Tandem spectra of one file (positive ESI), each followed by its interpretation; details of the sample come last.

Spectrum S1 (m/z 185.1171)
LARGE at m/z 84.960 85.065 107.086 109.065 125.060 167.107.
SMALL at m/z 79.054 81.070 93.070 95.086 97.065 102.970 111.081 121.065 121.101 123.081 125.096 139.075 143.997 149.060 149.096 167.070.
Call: Ion C10H17O3+, likely [M+H]+ of C10H16O3; structure open. RT = 64 s.
Fragment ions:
  167.107 C10H15O2+ (loss of H2O)
  139.075 C8H11O2+ (loss of C2H6O)
  125.060 C7H9O2+ (loss of C3H8O)
  121.065 C8H9O+ (loss of C2H8O2)
  111.081 C7H11O+ (loss of C3H6O2)
  109.065 C7H9O+ (loss of C3H8O2)
  107.086 C8H11+ (loss of C2H6O3)
  97.065 C6H9O+ (loss of C4H8O2)
  95.086 C7H11+ (loss of C3H6O3)
  93.070 C7H9+ (loss of C3H8O3)
  85.065 C5H9O+ (loss of C5H8O2)
  81.070 C6H9+ (loss of C4H8O3)
  79.054 C6H7+ (loss of C4H10O3)

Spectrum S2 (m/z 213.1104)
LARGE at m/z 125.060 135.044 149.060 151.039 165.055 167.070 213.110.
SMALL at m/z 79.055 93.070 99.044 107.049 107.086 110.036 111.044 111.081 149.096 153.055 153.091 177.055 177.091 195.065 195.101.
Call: Ion formula probably C9H18NaO4+. This spectrum alone may not be enough to confirm it. RT = 64 s

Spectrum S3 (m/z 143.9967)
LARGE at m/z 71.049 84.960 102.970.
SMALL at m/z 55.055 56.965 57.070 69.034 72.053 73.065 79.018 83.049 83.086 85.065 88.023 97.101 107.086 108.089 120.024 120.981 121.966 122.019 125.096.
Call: Probably not a sample metabolite as such: calcium adduct ion, CaC3H6NO3+. RT = 66 s

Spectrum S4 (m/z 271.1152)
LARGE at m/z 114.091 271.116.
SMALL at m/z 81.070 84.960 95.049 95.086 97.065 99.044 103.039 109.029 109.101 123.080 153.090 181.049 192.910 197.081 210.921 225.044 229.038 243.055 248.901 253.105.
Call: Ion formula probably C11H20NaO6+. A better scan would help confirm this. RT = 66 s

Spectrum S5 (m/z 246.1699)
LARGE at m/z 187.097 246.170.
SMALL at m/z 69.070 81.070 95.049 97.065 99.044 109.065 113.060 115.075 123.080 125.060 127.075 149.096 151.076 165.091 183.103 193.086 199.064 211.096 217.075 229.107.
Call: Ion C12H24NO4+, likely [M]+ of C12H24NO4; structure open. RT = 67 s.
Structure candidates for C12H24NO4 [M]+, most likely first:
  2-(6-carboxyhexanoyloxy)ethyl-trimethylazanium, C[N+](C)(C)CCOC(=O)CCCCCC(=O)O (in silico) 12%
  something else 88%
Fragment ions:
  246.170 C12H24NO4+ precursor
  187.097 C9H15O4+ (loss of C3H9N)
  183.103 C10H15O3+ (loss of C2H9NO)
  165.091 C10H13O2+ (loss of C2H11NO2)
  151.076 C9H11O2+ (loss of C3H13NO2)
  127.075 C7H11O2+ (loss of C5H13NO2)
  125.060 C7H9O2+ (loss of C5H15NO2)
  115.075 C6H11O2+ (loss of C6H13NO2)
  113.060 C6H9O2+ (loss of C6H15NO2)
  109.065 C7H9O+ (loss of C5H15NO3)
  99.044 C5H7O2+ (loss of C7H17NO2)
  97.065 C6H9O+ (loss of C6H15NO3)
  95.049 C6H7O+ (loss of C6H17NO3)
  81.070 C6H9+ (loss of C6H15NO4)
  69.070 C5H9+ (loss of C7H15NO4)

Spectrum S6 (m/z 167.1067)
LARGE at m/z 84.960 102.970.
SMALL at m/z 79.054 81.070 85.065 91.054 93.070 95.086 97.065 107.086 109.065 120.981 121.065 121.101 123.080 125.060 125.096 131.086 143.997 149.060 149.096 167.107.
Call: Ion C10H15O2+, likely [M+H]+ of C10H14O2; structure open. Some main peaks are unassigned, so the spectrum may be mixed. RT = 67 s

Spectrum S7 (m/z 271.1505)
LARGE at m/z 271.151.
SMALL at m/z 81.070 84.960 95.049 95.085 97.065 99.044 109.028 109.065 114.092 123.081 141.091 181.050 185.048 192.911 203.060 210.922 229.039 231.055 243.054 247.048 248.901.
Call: Ion formula probably C12H24NaO5+. RT = 68 s

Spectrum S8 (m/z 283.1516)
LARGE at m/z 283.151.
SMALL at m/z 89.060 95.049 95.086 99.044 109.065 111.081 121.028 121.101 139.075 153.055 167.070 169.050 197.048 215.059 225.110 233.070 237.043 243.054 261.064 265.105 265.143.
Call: Ion C13H24NaO5+, likely [M+Na]+ of C13H24O5; structure open. RT = 69 s

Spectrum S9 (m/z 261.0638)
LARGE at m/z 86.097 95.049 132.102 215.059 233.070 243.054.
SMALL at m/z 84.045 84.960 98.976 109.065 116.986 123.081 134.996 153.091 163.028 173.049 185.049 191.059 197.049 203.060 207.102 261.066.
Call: Likely metal adduct ion. RT = 69 s

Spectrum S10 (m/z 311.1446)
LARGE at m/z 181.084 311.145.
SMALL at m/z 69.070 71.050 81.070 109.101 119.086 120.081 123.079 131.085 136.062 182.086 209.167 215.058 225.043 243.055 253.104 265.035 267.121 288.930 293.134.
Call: Ion formula probably C14H24NaO6+. A better scan would help confirm this. RT = 69 s.
Fragment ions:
  311.145 C14H24NaO6+ precursor
  267.121 C12H20NaO5+ (loss of C2H4O)
  253.104 C11H18NaO5+ (loss of C3H6O)
  181.084 C8H14NaO3+ (loss of C6H10O3)
  81.070 C6H9+
  71.050 C4H7O+

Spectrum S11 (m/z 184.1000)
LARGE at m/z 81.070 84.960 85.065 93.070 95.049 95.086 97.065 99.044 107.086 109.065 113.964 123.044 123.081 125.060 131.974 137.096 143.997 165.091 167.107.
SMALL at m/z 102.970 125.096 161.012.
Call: Small ions: 107.086 C8H11+. RT = 69 s

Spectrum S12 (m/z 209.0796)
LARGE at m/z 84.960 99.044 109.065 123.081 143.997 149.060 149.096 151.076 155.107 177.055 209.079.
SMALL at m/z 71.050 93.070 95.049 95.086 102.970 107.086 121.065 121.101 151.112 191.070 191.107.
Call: Small ions: 121.065 C8H9O+, 107.086 C8H11+, 95.086 C7H11+, 95.049 C6H7O+, 93.070 C7H9+, 71.050 C4H7O+. RT = 72 s

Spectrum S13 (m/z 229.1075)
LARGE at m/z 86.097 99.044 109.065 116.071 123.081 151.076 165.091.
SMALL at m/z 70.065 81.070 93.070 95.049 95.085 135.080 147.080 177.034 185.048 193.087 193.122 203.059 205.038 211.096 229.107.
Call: Precursor loses 2 H2O to 193.087, CH2O2 + H2O to 165.091. Small ions: 95.085 C7H11+, 95.049 C6H7O+, 93.070 C7H9+, 86.097 C5H12N+, 81.070 C6H9+, 70.065 C4H8N+. Commonly read as 86.097 (leucine or isoleucine immonium), though other structures fit. RT = 72 s

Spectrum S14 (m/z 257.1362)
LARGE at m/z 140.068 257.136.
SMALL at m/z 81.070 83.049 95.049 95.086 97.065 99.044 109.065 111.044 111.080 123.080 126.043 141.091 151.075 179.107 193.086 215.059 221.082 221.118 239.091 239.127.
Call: Precursor loses H2O to 239.127. Small ions: 95.086 C7H11+, 81.070 C6H9+. RT = 73 s

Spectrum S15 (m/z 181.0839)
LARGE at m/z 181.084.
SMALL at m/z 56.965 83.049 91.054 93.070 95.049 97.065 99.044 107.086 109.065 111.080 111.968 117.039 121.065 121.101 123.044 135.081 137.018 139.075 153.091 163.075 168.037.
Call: Ion formula probably C8H14NaO3+. This spectrum alone may not be enough to confirm it. RT = 74 s.
Fragment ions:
  181.084 C8H14NaO3+ precursor
  139.075 C8H11O2+ (loss of H3NaO)
  121.065 C8H9O+ (loss of H5NaO2)
  111.080 C7H11O+ (loss of CH3NaO2)
  109.065 C7H9O+ (loss of CH5NaO2)
  107.086 C8H11+ (loss of H3NaO3)
  99.044 C5H7O2+ (loss of C3H7NaO)
  97.065 C6H9O+ (loss of C2H5NaO2)
  95.049 C6H7O+ (loss of C2H7NaO2)
  93.070 C7H9+ (loss of CH5NaO3)
  91.054 C7H7+ (loss of CH7NaO3)
  83.049 C5H7O+ (loss of C3H7NaO2)

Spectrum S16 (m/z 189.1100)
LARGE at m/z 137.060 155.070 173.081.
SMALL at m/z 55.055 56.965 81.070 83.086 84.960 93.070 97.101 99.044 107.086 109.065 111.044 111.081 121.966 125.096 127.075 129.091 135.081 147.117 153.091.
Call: Ion C9H17O4+, likely [M+H]+ of C9H16O4; structure open. RT = 75 s.
Fragment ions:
  173.081 C8H13O4+ (loss of CH4)
  155.070 C8H11O3+ (loss of CH6O)
  153.091 C9H13O2+ (loss of 2 H2O)
  137.060 C8H9O2+ (loss of CH8O2)
  129.091 C7H13O2+ (loss of C2H4O2)
  127.075 C7H11O2+ (loss of C2H6O2)
  111.081 C7H11O+ (loss of C2H6O3)
  111.044 C6H7O2+ (loss of C3H10O2)
  109.065 C7H9O+ (loss of C2H8O3)
  107.086 C8H11+ (loss of CH6O4)
  99.044 C5H7O2+ (loss of C4H10O2)
  97.101 C7H13+ (loss of C2H4O4)
  93.070 C7H9+ (loss of C2H8O4)
  83.086 C6H11+ (loss of C3H6O4)
  81.070 C6H9+ (loss of C3H8O4)
  55.055 C4H7+ (loss of C5H10O4)

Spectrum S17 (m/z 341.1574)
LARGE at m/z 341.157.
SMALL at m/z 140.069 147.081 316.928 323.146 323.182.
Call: Ion formula probably C15H26NaO7+. RT = 75 s.
Fragment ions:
  341.157 C15H26NaO7+ precursor
  323.146 C15H24NaO6+ (loss of H2O)
  147.081 C10H11O+ (loss of C5H15NaO6)

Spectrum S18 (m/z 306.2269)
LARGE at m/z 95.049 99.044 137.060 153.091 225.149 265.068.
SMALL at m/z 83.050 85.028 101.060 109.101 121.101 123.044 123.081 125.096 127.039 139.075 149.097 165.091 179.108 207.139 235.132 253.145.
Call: Ion formula probably C15H32NO5+. A better scan would help confirm this. RT = 76 s.
Fragment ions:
  225.149 C13H21O3+ (loss of C2H11NO2)
  207.139 C13H19O2+ (loss of C2H13NO3)
  165.091 C10H13O2+ (loss of C5H19NO3)
  153.091 C9H13O2+ (loss of C6H19NO3)
  139.075 C8H11O2+ (loss of C7H21NO3)
  137.060 C8H9O2+ (loss of C7H23NO3)
  127.039 C6H7O3+ (loss of C9H25NO2)
  123.044 C7H7O2+ (loss of C8H25NO3)
  109.101 C8H13+ (loss of C7H19NO5)
  101.060 C5H9O2+
  99.044 C5H7O2+
  95.049 C6H7O+
  85.028 C4H5O2+
  83.050 C5H7O+

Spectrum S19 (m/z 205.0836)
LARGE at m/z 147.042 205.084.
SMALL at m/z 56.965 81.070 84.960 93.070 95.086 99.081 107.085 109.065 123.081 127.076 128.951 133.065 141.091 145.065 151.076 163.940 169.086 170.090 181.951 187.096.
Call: Ion formula probably C10H14NaO3+. RT = 77 s.
Structure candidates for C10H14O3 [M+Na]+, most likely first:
  2,2,6-trimethyl-7,7a-dihydro-3aH-1,3-benzodioxol-4-one, CC1=CC(=O)C2OC(C)(C)OC2C1 5%
  2,2-dimethyl-4,4a,8,8a-tetrahydro-1,3-benzodioxin-5-one, CC1(C)OCC2C(=O)C=CCC2O1 4%
  2,2,3a-trimethyl-4,7a-dihydro-1,3-benzodioxol-5-one, CC1(C)OC2C=CC(=O)CC2(C)O1 3%
  something else 88%
Fragment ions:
  205.084 C10H14NaO3+ precursor
  169.086 C9H13O3+ (loss of CHNa)
  151.076 C9H11O2+ (loss of CH3NaO)
  147.042 C7H8NaO2+ (loss of C3H6O)
  145.065 C10H9O+ (loss of H5NaO2)
  141.091 C8H13O2+ (loss of C2HNaO)
  133.065 C9H9O+ (loss of CH5NaO2)
  127.076 C7H11O2+ (loss of C3H3NaO)
  109.065 C7H9O+ (loss of C3H5NaO2)
  107.085 C8H11+ (loss of C2H3NaO3)
  99.081 C6H11O+ (loss of C4H3NaO2)
  95.086 C7H11+ (loss of C3H3NaO3)
  93.070 C7H9+ (loss of C3H5NaO3)
  81.070 C6H9+ (loss of C4H5NaO3)

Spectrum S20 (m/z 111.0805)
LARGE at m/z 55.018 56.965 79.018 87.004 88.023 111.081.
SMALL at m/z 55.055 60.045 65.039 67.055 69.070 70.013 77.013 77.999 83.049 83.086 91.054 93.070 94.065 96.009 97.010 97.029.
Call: Ion C7H11O+, likely [M+H]+ of C7H10O; structure open. Some main peaks are unassigned, so the spectrum may be mixed. RT = 77 s

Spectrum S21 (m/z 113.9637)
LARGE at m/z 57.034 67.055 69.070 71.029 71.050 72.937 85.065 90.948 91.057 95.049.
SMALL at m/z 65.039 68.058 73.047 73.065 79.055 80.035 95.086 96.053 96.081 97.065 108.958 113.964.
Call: Probably not a sample metabolite as such: iron adduct ion, FeC2H4NO+. RT = 81 s

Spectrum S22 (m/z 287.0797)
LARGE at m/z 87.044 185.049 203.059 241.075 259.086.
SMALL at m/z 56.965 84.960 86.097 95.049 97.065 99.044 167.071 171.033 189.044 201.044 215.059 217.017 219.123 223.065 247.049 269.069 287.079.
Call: Likely metal adduct ion. RT = 81 s

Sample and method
Sample origin: Homo sapiens
Mass spectrometer: Q Exactive
Extract: ethanol-water (9:1)
Clinical group: healthy
Method: C18 positive ESI, Q Exactive
Material: oral cavity
Dataset: Amerindians UrbanizationGradient
Repository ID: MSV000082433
